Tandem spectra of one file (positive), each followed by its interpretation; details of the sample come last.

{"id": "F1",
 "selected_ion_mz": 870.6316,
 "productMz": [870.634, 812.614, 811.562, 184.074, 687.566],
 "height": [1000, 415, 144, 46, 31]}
Best ion formula, uncertain: C50H90NNaO7P+. Eluted at 7.4 min.

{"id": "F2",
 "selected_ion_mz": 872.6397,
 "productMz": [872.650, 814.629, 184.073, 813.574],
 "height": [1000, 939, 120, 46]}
Tentatively the lipid PC O-42:6 (C50H90NO7P, [M+Na]+). The selected precursor is its M+2 isotope peak. Eluted at 7.5 min.

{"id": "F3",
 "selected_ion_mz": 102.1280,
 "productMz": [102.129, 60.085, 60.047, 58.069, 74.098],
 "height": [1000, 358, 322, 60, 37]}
Best ion formula, uncertain: C6H16N+. Eluted at 7.5 min.

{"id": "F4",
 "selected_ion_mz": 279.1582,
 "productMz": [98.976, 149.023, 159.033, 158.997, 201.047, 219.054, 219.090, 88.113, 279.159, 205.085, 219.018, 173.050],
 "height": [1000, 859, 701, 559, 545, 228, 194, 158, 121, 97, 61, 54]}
Best ion formula, uncertain: C16H23O4+. May be an in-source fragment. Some main peaks are unassigned, so the spectrum may be mixed. Eluted at 7.5 min.

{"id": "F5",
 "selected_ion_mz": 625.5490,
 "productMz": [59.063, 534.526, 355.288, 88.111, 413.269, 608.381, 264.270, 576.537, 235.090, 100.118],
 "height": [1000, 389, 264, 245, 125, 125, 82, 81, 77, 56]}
Best ion formula, uncertain: C37H73N2O5+. This ion alone may not settle the call. Eluted at 7.5 min.

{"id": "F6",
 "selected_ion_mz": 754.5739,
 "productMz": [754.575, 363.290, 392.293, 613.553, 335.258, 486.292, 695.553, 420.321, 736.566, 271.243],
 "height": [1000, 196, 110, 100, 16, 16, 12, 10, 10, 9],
 "assignment": ["precursor", "C23H39O3+", "", "C41H73O3+", "C21H35O3+", "", "", "", "C43H79NO6P+", "C20H31+"]}
Tentatively the lipid PE O-38:4 (C43H80NO7P, [M+H]+). Eluted at 7.5 min.

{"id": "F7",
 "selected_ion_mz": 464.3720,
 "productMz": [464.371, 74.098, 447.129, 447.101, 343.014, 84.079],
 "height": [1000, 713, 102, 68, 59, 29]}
Best ion formula, uncertain: C28H50NO4+. A better scan would help confirm this. Eluted at 7.5 min.

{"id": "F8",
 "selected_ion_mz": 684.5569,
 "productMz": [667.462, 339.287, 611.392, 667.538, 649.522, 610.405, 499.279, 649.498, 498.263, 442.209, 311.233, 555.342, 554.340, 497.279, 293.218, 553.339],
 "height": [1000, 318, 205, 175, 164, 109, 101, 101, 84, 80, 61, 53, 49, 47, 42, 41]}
Composition C43H74NO5+; not identified further. A better scan would help confirm this. Eluted at 7.5 min.

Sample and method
Species: Homo sapiens
Run details: method: reversed-phase LC-MS, positive mode, QTOF; material: plasma; clinical group: healthy control; treatment: rest
Dataset: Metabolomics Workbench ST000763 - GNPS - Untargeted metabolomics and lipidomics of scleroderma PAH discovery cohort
